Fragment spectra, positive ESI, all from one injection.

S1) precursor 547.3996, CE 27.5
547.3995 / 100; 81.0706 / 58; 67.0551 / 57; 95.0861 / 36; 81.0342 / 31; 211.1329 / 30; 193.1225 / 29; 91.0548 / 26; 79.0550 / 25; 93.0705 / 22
Tentative composition C33H55O6+.
Peak assignments: 67.0551 C5H7+ | 79.0550 C6H7+ | 81.0342 C5H5O+ | 81.0706 C6H9+ | 91.0548 C7H7+ | 93.0705 C7H9+ | 95.0861 C7H11+ | 193.1225 C12H17O2+ | 211.1329 C12H19O3+ | 547.3995 C33H55O6+ precursor

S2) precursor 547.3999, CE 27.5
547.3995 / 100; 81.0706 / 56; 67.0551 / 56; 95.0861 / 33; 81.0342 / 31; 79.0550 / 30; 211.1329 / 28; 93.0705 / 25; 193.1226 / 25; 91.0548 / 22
Tentative composition C33H55O6+.
Peak assignments: 67.0551 C5H7+ | 79.0550 C6H7+ | 81.0342 C5H5O+ | 81.0706 C6H9+ | 91.0548 C7H7+ | 93.0705 C7H9+ | 95.0861 C7H11+ | 193.1226 C12H17O2+ | 211.1329 C12H19O3+ | 547.3995 C33H55O6+ precursor

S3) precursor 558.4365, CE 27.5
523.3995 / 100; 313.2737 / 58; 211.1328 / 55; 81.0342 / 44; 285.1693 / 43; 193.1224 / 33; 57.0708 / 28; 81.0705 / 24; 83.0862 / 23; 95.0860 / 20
Tentative composition C31H60NO7+.
Peak assignments: 57.0708 C4H9+ | 81.0342 C5H5O+ | 81.0705 C6H9+ | 83.0862 C6H11+ | 95.0860 C7H11+ | 193.1224 C12H17O2+ | 211.1328 C12H19O3+ | 285.1693 C15H25O5+ | 313.2737 C19H37O3+ | 523.3995 C31H55O6+ (H2O + NH3 lost)

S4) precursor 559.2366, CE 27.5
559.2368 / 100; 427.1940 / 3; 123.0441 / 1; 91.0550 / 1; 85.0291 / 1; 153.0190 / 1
Precursor loses C5H8O4 to 427.1940. Fragments with one fitting formula: 123.0441 C7H7O2+, 91.0550 C7H7+, 85.0291 C4H5O2+. Formula candidates: C24H40NaO13+ (100% of fragment height).

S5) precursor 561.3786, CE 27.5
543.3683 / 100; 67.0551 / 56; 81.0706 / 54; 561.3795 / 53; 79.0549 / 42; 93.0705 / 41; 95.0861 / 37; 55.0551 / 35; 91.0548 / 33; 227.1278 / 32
Ion C33H53O7+, likely [M+H]+ of C33H52O7; structure open.
Peak assignments: 55.0551 C4H7+ | 67.0551 C5H7+ | 79.0549 C6H7+ | 81.0706 C6H9+ | 91.0548 C7H7+ | 93.0705 C7H9+ | 95.0861 C7H11+ | 227.1278 C12H19O4+ | 543.3683 C33H51O6+ (H2O lost) | 561.3795 C33H53O7+ precursor

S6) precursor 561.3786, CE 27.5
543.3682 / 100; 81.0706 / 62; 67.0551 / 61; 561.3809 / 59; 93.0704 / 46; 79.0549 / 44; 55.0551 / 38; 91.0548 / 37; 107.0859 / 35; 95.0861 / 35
Ion C33H53O7+, likely [M+H]+ of C33H52O7; structure open.
Peak assignments: 55.0551 C4H7+ | 67.0551 C5H7+ | 79.0549 C6H7+ | 81.0706 C6H9+ | 91.0548 C7H7+ | 93.0704 C7H9+ | 95.0861 C7H11+ | 107.0859 C8H11+ | 543.3682 C33H51O6+ (H2O lost) | 561.3809 C33H53O7+ precursor

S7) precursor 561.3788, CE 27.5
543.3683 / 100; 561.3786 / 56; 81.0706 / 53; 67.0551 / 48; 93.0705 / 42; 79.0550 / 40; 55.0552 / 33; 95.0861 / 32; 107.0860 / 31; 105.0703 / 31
Ion C33H53O7+, likely [M+H]+ of C33H52O7; structure open.
Peak assignments: 55.0552 C4H7+ | 67.0551 C5H7+ | 79.0550 C6H7+ | 81.0706 C6H9+ | 93.0705 C7H9+ | 95.0861 C7H11+ | 105.0703 C8H9+ | 107.0860 C8H11+ | 543.3683 C33H51O6+ (H2O lost) | 561.3786 C33H53O7+ precursor

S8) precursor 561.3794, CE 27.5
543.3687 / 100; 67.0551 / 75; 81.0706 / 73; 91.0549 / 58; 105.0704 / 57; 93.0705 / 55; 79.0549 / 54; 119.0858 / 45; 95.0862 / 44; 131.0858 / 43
Ion C33H53O7+, likely [M+H]+ of C33H52O7; structure open.
Peak assignments: 67.0551 C5H7+ | 79.0549 C6H7+ | 81.0706 C6H9+ | 91.0549 C7H7+ | 93.0705 C7H9+ | 95.0862 C7H11+ | 105.0704 C8H9+ | 119.0858 C9H11+ | 131.0858 C10H11+ | 543.3687 C33H51O6+ (H2O lost)

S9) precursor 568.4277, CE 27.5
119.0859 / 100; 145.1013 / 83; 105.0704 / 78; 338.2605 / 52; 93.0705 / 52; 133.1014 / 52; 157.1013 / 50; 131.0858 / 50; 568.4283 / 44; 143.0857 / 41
Fragments with one fitting formula: 157.1013 C12H13+, 145.1013 C11H13+, 143.0857 C11H11+, 133.1014 C10H13+, 131.0858 C10H11+, 119.0859 C9H11+, 105.0704 C8H9+, 93.0705 C7H9+. Formula candidates: C36H59NO2P+ (100% of fragment height).

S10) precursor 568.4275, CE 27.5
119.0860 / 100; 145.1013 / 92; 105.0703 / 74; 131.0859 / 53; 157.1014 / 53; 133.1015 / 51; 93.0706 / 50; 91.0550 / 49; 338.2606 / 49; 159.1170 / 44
Fragments with one fitting formula: 159.1170 C12H15+, 157.1014 C12H13+, 145.1013 C11H13+, 133.1015 C10H13+, 131.0859 C10H11+, 119.0860 C9H11+, 105.0703 C8H9+, 93.0706 C7H9+, 91.0550 C7H7+. Formula candidates: C36H59NO2P+ (100% of fragment height).

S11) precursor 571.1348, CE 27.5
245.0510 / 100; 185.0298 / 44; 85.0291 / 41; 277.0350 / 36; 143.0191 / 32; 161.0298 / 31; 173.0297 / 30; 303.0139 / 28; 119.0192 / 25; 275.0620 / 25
Fragments with one fitting formula: 85.0291 C4H5O2+.

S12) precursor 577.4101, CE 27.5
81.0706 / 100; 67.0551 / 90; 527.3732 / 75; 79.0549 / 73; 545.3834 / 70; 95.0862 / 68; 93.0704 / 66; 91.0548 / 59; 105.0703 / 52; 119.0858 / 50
Ion C34H57O7+, likely [M+H]+ of C34H56O7; structure open.
Peak assignments: 67.0551 C5H7+ | 79.0549 C6H7+ | 81.0706 C6H9+ | 91.0548 C7H7+ | 93.0704 C7H9+ | 95.0862 C7H11+ | 105.0703 C8H9+ | 119.0858 C9H11+ | 527.3732 C33H51O5+ (CH6O2 lost) | 545.3834 C33H53O6+ (CH4O lost)

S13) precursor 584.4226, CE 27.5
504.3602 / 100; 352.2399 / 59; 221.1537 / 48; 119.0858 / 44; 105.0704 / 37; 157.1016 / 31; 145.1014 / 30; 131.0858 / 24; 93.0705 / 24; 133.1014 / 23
Fragments with one fitting formula: 157.1016 C12H13+, 145.1014 C11H13+, 133.1014 C10H13+, 131.0858 C10H11+, 119.0858 C9H11+, 105.0704 C8H9+, 93.0705 C7H9+. Formula candidates: C36H59NO3P+ (100% of fragment height).

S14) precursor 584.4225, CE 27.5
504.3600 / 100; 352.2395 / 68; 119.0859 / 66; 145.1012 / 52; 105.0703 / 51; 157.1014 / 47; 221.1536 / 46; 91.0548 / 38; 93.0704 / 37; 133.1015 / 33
Fragments with one fitting formula: 157.1014 C12H13+, 145.1012 C11H13+, 133.1015 C10H13+, 119.0859 C9H11+, 105.0703 C8H9+, 93.0704 C7H9+, 91.0548 C7H7+. Formula candidates: C36H59NO3P+ (100% of fragment height).

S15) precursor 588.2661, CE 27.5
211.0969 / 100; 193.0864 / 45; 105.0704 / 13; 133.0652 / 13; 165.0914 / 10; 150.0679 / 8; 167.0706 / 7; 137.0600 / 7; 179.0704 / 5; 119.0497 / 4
[M+NH4]+ of C27H38O13; a weak lead is COc1cc(C(O)C(CO)Oc2c(OC)cc(CCCO)cc2OC)ccc1OC1OC(CO)C(O)C(O)C1O or something close to it. Class: Lignan glycosides.
Peak assignments: 105.0704 C8H9+ | 119.0497 C8H7O+ | 133.0652 C9H9O+ | 137.0600 C8H9O2+ | 165.0914 C10H13O2+ | 167.0706 C9H11O3+ | 179.0704 C10H11O3+ | 193.0864 C11H13O3+ | 211.0969 C11H15O4+

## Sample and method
Species named by the depositors: Camellia sinensis
MS platform: Q Exactive
Project: Reference metabolome of Camellia sinensis, several tissues, redundant spectra removed
